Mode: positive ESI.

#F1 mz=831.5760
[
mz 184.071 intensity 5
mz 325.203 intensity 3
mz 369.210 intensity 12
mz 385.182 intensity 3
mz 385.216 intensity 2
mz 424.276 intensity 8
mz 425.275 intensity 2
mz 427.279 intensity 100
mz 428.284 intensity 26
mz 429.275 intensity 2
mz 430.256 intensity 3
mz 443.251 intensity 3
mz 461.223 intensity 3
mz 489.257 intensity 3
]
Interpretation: Best ion formula, uncertain: C50H80NaO8+. Estimated probability 0.59. Elutes at 560 s.

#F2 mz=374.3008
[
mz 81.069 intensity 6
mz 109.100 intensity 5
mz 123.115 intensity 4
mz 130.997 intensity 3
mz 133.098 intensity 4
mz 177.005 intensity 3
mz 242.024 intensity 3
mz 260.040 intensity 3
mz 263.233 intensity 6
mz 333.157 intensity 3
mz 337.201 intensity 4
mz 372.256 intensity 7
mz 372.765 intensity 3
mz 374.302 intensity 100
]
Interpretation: Best ion formula, uncertain: C22H41NNaO2+. This ion alone may not settle the call. Elutes at 558 s.

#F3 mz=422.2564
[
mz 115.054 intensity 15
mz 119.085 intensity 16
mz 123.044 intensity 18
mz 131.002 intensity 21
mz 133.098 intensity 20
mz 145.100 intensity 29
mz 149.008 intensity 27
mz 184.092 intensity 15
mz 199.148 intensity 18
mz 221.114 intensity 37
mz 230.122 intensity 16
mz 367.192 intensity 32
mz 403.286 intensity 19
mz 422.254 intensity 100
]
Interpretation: Low-mass fragments fit 119.085 C9H11+, 115.054 C9H7+. No confident formula. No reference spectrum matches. Elutes at 537 s.

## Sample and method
Source: Mus musculus
Acquired on: maXis
Preparation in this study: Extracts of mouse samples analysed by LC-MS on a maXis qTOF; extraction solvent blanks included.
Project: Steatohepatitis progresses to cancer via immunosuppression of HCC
Keywords: HCC, NAFLD, NASH
Repository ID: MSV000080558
